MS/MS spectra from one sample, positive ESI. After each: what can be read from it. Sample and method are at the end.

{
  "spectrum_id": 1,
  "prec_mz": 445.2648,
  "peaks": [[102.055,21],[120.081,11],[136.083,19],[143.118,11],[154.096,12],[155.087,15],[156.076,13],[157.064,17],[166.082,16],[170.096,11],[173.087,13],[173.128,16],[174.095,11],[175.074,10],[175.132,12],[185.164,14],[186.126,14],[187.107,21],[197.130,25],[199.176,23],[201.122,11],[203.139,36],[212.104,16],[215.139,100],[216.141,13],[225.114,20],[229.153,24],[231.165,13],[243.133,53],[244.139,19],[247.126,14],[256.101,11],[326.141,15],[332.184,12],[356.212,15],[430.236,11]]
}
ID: Low-mass fragments fit 170.096 C12H12N+, 120.081 C8H10N+, 102.055 C4H8NO2+. Observed at 3.4 min.

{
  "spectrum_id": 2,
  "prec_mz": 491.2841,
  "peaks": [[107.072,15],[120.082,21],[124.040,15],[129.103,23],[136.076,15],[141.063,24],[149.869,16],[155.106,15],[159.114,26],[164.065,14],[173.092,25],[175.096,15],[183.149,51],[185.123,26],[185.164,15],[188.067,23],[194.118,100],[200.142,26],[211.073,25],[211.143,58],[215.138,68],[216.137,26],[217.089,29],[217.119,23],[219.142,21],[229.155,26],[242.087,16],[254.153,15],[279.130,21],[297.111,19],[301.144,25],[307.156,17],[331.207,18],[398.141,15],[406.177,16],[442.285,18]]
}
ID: Low-mass fragments fit 129.103 C6H13N2O+, 124.040 C6H6NO2+, 120.082 C8H10N+. Often a marker: 120.082 (phenylalanine immonium); isomers are possible. Observed at 3.7 min.

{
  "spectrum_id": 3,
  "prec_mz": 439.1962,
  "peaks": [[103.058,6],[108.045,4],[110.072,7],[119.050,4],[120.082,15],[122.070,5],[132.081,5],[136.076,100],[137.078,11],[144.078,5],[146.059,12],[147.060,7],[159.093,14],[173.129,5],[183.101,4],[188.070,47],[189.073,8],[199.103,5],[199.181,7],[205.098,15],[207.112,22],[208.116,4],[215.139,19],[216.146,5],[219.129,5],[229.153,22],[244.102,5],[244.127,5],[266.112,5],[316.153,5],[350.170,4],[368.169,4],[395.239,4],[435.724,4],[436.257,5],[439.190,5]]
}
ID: [M+H]+ of C23H26N4O5; a weak lead is CC(N)C(=O)NC(Cc1ccc(O)cc1)C(=O)NC(Cc1c[nH]c2ccccc12)C(=O)O or something close to it. Confidence 0.52. Observed at 3.9 min.
Structure candidates for C23H26N4O5 [M+H]+, most likely first: CC(N)C(=O)NC(Cc1ccc(O)cc1)C(=O)NC(Cc1c[nH]c2ccccc12)C(=O)O: 0.44; not listed: 0.56
Fragment ions: 110.072: C5H8N3+; 119.050: C8H7O+; 120.082: C8H10N+; 132.081: C9H10N+; 136.076: C8H10NO+; 146.059: C9H8NO+; 159.093: C10H11N2+; 173.129: C8H17N2O2+; 188.070: C11H10NO2+; 199.103: C4H15N4O5+; 205.098: C11H13N2O2+; 207.112: C11H15N2O2+; 215.139: C10H19N2O3+; 266.112: C12H16N3O4+; 350.170: C17H24N3O5+ (loss of C6H3N)

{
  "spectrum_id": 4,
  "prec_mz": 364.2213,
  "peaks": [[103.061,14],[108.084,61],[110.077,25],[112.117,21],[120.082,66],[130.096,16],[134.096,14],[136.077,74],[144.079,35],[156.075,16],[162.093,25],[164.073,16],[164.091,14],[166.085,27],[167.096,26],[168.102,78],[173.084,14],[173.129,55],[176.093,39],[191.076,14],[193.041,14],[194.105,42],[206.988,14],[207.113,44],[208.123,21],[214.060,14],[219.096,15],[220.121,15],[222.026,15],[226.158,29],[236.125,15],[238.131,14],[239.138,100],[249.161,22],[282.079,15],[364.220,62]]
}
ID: Low-mass fragments fit 134.096 C9H12N+, 120.082 C8H10N+. Often a marker: 120.082 (phenylalanine immonium); isomers are possible. Observed at 4.0 min.

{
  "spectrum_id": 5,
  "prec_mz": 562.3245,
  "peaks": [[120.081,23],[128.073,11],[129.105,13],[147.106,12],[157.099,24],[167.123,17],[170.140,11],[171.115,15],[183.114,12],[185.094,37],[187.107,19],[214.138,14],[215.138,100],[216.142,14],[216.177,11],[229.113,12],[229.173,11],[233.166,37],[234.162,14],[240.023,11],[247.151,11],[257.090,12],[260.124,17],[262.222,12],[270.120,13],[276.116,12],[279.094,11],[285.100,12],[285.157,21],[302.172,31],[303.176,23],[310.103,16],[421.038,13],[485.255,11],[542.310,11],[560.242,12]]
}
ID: Low-mass fragments fit 170.140 C7H16N5+, 120.081 C8H10N+. Often a marker: 120.081 (phenylalanine immonium); isomers are possible. Observed at 4.1 min.

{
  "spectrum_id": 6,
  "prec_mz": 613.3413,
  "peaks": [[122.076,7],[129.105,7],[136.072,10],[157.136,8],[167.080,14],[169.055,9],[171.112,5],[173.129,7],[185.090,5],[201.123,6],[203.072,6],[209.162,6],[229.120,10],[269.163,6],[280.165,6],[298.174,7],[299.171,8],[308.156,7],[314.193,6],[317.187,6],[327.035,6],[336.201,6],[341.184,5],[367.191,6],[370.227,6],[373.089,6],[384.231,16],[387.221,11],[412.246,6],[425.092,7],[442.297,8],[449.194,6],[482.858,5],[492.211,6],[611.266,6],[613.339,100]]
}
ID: Tentative composition C26H54NaO14+. This ion alone may not settle the call. Observed at 4.1 min.

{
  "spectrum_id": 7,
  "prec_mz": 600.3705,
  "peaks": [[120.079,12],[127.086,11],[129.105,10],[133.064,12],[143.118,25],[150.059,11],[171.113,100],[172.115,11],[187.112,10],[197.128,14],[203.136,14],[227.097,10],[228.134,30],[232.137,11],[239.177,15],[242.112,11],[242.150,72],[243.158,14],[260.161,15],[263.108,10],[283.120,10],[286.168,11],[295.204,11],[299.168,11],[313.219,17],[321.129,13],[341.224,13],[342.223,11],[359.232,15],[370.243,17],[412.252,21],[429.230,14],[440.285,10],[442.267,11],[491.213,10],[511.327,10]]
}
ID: Tentative composition C27H50N7O8+. Confidence 0.53. Observed at 4.1 min.
Fragment ions: 133.064: C7H7N3+•; 143.118: C7H15N2O+; 171.113: C8H15N2O2+; 187.112: C13H15O+; 197.128: C10H17N2O2+; 228.134: C10H18N3O3+; 242.150: C11H20N3O3+; 263.108: C18H15O2+; 283.120: C15H15N4O2+; 295.204: C16H27N2O3+; 299.168: C8H23N6O6+; 313.219: C10H29N6O5+; 342.223: C13H32N3O7+; 359.232: C21H31N2O3+; 412.252: C14H34N7O7+; 442.267: C20H36N5O6+

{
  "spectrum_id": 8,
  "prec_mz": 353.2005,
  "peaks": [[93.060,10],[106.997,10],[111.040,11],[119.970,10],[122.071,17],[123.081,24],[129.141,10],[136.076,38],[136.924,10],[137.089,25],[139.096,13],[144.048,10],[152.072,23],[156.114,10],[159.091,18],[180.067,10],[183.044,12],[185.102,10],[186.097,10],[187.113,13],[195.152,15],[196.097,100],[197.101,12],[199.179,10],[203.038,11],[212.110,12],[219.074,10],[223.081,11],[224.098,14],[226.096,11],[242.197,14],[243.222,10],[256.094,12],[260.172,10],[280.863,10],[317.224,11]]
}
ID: Precursor loses HCl to 317.224. Low-mass fragments fit 159.091 C10H11N2+, 136.076 C8H10NO+, 123.081 C8H11O+, 122.071 C6H8N3+. Often a marker: 159.091 (tryptophan immonium), 136.076 (tyrosine immonium); isomers are possible. Observed at 4.4 min.

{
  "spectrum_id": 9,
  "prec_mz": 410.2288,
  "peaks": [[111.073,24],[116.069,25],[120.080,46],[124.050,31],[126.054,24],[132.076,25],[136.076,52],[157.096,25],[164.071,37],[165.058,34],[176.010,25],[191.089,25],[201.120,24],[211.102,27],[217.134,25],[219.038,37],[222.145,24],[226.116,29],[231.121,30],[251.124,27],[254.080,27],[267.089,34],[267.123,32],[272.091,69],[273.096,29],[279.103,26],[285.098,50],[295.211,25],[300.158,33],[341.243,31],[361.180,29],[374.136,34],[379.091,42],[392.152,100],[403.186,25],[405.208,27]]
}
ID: Low-mass fragments fit 136.076 C8H10NO+, 124.050 C5H6N3O+, 120.080 C8H10N+. Often a marker: 136.076 (tyrosine immonium), 120.080 (phenylalanine immonium); isomers are possible. Observed at 4.4 min.

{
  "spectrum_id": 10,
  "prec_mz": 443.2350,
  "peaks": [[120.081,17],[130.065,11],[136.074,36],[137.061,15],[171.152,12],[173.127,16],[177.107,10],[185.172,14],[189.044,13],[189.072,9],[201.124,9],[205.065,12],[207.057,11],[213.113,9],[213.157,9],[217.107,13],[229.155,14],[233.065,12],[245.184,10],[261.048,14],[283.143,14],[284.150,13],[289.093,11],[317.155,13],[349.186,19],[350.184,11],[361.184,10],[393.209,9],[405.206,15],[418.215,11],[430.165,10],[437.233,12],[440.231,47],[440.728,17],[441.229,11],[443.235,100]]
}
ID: Low-mass fragments fit 130.065 C9H8N+, 120.081 C8H10N+. Often a marker: 130.065 (indole methylene), 120.081 (phenylalanine immonium); isomers are possible. Observed at 4.4 min.

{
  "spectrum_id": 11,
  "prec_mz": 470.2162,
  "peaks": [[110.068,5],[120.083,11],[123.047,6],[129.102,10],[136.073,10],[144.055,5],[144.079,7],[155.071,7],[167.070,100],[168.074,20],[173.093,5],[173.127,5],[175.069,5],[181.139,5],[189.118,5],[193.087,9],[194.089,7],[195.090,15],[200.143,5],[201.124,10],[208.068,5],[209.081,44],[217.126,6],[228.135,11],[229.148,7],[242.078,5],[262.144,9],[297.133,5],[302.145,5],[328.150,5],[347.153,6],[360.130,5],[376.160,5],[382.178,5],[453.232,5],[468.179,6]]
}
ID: Low-mass fragments fit 155.071 C8H11O3+, 144.055 C8H6N3+. Observed at 4.5 min.

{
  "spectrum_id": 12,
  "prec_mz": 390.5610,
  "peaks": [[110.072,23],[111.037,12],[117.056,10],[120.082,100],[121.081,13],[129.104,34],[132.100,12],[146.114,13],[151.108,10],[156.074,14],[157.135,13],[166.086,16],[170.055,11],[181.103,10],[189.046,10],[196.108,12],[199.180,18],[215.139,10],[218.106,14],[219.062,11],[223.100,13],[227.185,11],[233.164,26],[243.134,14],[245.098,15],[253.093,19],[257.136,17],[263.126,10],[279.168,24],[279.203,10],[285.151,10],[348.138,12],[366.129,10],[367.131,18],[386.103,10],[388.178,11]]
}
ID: Low-mass fragments fit 170.055 C6H8N3O3+, 151.108 C5H15N2O3+, 120.082 C8H10N+. Often a marker: 120.082 (phenylalanine immonium); isomers are possible. Observed at 4.5 min.

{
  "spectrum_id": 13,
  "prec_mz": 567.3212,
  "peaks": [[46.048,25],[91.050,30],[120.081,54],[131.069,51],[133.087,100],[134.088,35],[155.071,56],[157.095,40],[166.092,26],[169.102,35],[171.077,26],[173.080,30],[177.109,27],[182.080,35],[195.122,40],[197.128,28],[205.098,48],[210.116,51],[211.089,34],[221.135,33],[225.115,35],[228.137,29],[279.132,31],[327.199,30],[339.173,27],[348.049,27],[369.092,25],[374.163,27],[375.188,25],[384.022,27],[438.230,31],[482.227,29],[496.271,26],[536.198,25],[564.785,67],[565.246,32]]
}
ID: Low-mass fragments fit 169.102 C13H13+, 155.071 C8H11O3+, 133.087 C6H13O3+, 120.081 C8H10N+. Often a marker: 133.087 (polyethylene glycol unit), 120.081 (phenylalanine immonium); isomers are possible. Observed at 4.7 min.

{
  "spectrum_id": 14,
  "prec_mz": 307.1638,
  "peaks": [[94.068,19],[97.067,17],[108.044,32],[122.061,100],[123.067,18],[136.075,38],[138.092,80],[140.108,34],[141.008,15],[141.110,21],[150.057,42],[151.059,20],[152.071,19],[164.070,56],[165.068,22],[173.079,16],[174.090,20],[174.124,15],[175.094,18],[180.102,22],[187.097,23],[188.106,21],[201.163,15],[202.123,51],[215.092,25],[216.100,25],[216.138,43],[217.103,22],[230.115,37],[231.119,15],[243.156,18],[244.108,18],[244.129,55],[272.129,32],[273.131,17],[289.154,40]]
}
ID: The ion is C16H23N2O4+. Observed at 4.8 min.

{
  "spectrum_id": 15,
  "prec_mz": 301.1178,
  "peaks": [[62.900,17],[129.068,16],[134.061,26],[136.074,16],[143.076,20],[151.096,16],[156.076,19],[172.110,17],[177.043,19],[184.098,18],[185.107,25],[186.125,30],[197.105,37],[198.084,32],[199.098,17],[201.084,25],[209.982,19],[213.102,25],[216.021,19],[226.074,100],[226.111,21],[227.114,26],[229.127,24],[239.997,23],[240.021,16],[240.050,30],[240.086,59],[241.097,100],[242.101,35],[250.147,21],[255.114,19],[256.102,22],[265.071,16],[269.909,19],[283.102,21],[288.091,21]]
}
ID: The ion is C16H17N2O4+. Some main peaks are unassigned, so the spectrum may be mixed. Observed at 4.9 min.

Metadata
Organism or sample type: Homo sapiens
Acquired on: maXis
Study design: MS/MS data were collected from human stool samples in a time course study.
Method: maXis instrument, MS/MS
Material: stool
Project: Human Stool Study from Human Stool
Accession: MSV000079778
